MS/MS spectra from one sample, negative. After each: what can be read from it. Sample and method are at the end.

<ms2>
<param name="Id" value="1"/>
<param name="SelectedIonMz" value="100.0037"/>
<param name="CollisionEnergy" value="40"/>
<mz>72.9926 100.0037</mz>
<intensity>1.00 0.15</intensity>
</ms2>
Likely formula C3H3NO3 ([M-H]-, ion C3H2NO3-). A better scan would help confirm this. (p = 0.72). It comes off at 5.2 min.
Chance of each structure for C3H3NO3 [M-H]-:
  4-hydroxy-2H-1,2-oxazol-5-one, O=c1o[nH]cc1O, p=8%
  2-cyano-2-hydroxyacetic acid, N#CC(O)C(=O)O (in silico), p=5%
  1,3-oxazole-4,5-diol, Oc1ncoc1O, p=3%
  not listed, p=84%
Peaks:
  100.0037 C3H2NO3- precursor
  72.9926 C2HO3- (loss of HCN)

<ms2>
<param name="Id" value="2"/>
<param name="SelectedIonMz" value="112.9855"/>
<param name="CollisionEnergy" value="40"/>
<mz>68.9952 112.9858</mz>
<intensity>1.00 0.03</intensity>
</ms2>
[M-H]- of C2HF3O2, probably Trifluoroacetic acid, O=C(O)C(F)(F)F. Class: Carboxylic acids and derivatives. A better scan would help confirm this. (p = 0.77). It comes off at 5.4 min.
Chance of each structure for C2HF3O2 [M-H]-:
  Trifluoroacetic acid, O=C(O)C(F)(F)F, p=77%
  not listed, p=23%
Peaks:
  112.9858 C2F3O2- precursor
  68.9952 CF3- (loss of CO2)

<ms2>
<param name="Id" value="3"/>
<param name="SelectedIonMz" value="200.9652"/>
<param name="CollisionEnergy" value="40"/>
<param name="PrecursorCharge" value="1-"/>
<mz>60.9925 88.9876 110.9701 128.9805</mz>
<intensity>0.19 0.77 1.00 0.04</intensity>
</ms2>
Reads as inorganic or metal-containing ion. (p = 0.80). It comes off at 5.3 min.

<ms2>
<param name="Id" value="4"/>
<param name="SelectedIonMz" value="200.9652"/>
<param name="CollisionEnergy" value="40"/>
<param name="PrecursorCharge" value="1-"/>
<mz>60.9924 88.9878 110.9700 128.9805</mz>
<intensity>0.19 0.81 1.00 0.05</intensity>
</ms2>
Reads as inorganic or metal-containing ion. (p = 0.80). It comes off at 5.7 min.

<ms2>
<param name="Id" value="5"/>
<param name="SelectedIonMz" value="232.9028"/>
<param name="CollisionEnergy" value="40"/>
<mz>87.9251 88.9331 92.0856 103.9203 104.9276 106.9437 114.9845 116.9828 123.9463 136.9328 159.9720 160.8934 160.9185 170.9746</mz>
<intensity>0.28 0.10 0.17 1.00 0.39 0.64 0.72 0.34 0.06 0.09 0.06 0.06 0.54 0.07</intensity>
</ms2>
Reads as inorganic or metal-containing ion. (p = 0.80). It comes off at 5.5 min.

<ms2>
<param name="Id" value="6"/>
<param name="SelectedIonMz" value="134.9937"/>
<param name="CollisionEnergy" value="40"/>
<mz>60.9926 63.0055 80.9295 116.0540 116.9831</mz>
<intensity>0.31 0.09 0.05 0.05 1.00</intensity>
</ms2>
Ion formula probably C3H3O6-. (p = 0.51). It comes off at 5.3 min.
Peaks:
  116.9831 C3HO5- (loss of H2O)
  60.9926 CHO3- (loss of C2H2O3)

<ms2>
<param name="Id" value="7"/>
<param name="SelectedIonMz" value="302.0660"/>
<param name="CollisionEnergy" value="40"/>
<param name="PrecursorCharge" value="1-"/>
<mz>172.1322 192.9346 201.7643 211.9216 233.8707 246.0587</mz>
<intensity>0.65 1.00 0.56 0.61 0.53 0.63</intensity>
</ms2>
Reads as inorganic or metal-containing ion. (p = 0.65). It comes off at 5.6 min.

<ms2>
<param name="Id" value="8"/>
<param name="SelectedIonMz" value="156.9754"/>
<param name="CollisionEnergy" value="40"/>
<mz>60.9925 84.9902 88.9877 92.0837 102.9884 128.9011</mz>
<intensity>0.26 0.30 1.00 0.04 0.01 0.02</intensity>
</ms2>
Probably not a sample metabolite as such: magnesium adduct ion, MgC5H2O3Na-. (p = 0.51). It comes off at 5.6 min.

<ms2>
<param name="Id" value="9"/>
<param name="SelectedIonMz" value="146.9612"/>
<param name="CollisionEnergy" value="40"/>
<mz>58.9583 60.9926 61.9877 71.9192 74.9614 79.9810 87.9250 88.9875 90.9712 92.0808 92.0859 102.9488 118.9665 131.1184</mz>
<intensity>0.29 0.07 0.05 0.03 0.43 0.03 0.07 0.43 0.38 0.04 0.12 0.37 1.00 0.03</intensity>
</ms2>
Reads as inorganic or metal-containing ion. (p = 0.80) The spectrum may be mixed. It comes off at 5.2 min.

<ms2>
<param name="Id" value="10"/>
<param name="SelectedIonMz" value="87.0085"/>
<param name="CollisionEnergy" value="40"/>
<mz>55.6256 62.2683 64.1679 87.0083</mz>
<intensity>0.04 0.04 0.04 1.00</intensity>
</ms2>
Ion formula probably C3H3O3-. Another ion of the same compound would help confirm this. It comes off at 5.6 min.

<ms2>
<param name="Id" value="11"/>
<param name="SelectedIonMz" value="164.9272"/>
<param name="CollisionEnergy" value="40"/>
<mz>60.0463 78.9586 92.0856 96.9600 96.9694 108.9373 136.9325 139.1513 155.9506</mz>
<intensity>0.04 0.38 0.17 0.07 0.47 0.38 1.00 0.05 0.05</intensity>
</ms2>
Reads as inorganic or metal-containing ion. (p = 0.80). It comes off at 5.3 min.

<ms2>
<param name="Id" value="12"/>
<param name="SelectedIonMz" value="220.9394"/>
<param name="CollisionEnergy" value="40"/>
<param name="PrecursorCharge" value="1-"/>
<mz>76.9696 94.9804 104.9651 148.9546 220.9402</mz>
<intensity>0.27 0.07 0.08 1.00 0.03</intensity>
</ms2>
Reads as inorganic or metal-containing ion. (p = 0.80). It comes off at 5.5 min.

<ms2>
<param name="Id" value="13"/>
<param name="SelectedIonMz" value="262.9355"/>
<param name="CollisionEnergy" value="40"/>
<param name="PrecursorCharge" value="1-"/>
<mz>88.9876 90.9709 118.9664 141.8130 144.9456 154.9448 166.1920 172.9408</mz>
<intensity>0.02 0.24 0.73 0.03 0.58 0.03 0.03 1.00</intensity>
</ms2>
Reads as inorganic or metal-containing ion. (p = 0.80). It comes off at 5.6 min.

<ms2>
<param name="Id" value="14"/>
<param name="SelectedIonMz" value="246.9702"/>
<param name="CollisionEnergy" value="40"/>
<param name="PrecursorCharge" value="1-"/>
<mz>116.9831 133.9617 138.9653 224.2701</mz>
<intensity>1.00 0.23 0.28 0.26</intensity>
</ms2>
Reads as inorganic or metal-containing ion. (p = 0.65). It comes off at 5.4 min.

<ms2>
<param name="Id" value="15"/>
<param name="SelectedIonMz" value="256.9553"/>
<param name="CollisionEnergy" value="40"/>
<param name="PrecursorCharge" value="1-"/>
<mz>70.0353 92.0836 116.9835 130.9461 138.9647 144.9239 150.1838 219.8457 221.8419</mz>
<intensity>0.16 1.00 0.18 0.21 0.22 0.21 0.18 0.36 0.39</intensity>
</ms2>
Reads as inorganic or metal-containing ion. A better scan would help confirm this. (p = 0.78). It comes off at 5.4 min.

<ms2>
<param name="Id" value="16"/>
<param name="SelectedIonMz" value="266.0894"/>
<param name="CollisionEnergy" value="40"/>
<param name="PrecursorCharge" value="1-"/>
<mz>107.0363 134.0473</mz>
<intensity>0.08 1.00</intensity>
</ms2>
[M-H]- of C10H13N5O4, probably Adenosine, Nc1ncnc2c1ncn2C1OC(CO)C(O)C1O. (p = 0.78). It comes off at 5.7 min.
Chance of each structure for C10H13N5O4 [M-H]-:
  Adenosine, Nc1ncnc2c1ncn2C1OC(CO)C(O)C1O, p=78%
  not listed, p=22%
Peaks:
  134.0473 C5H4N5- deprotonated adenine
  107.0363 C4H3N4-

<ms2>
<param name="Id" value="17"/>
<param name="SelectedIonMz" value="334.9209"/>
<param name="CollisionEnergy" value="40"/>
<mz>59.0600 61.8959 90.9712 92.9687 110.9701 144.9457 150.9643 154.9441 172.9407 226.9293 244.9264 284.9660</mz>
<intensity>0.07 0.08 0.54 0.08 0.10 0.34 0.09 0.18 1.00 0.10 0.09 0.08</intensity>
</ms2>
Reads as inorganic or metal-containing ion. (p = 0.80). It comes off at 5.4 min.

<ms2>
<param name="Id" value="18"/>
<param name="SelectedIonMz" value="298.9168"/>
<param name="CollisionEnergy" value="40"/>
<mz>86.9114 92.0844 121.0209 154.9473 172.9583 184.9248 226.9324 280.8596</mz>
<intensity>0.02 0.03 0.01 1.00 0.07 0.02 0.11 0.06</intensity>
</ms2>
Reads as inorganic or metal-containing ion. (p = 0.80). It comes off at 5.5 min.

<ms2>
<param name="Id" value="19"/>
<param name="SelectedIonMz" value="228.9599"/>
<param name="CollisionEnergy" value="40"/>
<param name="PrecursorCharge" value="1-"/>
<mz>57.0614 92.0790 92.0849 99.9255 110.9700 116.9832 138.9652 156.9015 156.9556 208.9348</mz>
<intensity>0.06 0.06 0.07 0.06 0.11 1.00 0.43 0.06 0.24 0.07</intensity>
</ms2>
Reads as inorganic or metal-containing ion. (p = 0.80). It comes off at 5.6 min.

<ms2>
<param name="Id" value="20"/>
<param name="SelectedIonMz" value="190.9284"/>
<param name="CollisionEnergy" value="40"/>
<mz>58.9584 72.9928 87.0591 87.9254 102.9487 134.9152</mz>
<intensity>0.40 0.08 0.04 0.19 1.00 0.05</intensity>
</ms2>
Reads as inorganic or metal-containing ion. (p = 0.80). It comes off at 5.4 min.

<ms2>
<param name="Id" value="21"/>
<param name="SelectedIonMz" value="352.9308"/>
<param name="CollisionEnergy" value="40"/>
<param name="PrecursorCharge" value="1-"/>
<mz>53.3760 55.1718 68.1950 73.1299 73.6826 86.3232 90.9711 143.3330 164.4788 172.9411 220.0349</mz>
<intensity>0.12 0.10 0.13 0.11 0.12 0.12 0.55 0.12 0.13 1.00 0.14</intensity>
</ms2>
Reads as inorganic or metal-containing ion. A better scan would help confirm this. (p = 0.78). It comes off at 5.5 min.

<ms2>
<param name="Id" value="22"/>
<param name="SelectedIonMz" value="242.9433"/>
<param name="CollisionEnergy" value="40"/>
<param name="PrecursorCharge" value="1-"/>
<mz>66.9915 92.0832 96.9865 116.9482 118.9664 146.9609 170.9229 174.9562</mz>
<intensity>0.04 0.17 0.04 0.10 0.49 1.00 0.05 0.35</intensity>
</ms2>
Reads as inorganic or metal-containing ion. (p = 0.80). It comes off at 5.4 min.

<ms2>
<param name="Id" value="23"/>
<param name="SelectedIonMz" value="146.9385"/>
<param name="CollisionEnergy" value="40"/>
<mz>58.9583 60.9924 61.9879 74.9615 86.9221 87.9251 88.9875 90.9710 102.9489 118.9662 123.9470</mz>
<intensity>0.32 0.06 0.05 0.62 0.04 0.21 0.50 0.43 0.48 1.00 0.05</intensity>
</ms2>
Reads as inorganic or metal-containing ion. (p = 0.80) The spectrum may be mixed. It comes off at 5.3 min.

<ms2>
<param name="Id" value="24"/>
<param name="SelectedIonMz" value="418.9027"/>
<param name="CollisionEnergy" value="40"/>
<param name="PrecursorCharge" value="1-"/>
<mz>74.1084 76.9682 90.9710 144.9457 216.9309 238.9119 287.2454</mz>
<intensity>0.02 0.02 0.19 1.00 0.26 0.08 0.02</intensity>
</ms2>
Reads as inorganic or metal-containing ion. (p = 0.80). It comes off at 5.2 min.

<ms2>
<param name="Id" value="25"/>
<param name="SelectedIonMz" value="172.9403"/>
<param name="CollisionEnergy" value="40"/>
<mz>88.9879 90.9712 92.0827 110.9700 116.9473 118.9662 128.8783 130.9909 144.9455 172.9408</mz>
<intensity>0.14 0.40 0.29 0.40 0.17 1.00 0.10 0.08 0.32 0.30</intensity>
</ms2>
Reads as inorganic or metal-containing ion. (p = 0.80). It comes off at 5.7 min.

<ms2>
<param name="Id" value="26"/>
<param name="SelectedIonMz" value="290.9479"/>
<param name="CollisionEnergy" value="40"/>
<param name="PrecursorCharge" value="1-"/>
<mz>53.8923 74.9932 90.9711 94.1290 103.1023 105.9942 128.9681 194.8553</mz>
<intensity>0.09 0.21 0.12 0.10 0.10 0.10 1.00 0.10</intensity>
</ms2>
Reads as inorganic or metal-containing ion. A better scan would help confirm this. (p = 0.78). It comes off at 5.5 min.

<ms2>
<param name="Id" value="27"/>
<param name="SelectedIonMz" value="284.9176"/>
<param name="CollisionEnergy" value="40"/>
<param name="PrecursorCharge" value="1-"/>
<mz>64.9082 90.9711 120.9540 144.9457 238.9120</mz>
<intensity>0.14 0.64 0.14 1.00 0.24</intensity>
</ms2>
Reads as inorganic or metal-containing ion. (p = 0.80). It comes off at 5.5 min.

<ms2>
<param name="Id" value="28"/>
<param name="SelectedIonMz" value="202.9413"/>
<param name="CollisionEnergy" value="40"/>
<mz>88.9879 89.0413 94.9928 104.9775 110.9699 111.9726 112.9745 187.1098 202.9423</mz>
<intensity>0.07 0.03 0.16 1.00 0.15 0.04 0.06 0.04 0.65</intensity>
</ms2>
Reads as inorganic or metal-containing ion. (p = 0.80). It comes off at 5.4 min.

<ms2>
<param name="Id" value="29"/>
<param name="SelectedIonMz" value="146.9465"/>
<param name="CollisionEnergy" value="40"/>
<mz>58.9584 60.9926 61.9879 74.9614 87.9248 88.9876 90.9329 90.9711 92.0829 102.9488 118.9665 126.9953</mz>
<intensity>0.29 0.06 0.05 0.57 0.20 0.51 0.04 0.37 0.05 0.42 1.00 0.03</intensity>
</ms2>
Reads as inorganic or metal-containing ion. (p = 0.80) The spectrum may be mixed. It comes off at 5.6 min.

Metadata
Organism or sample type: Canis lupus familiaris
Instrument: Thermo Q Exactive Orbitrap
This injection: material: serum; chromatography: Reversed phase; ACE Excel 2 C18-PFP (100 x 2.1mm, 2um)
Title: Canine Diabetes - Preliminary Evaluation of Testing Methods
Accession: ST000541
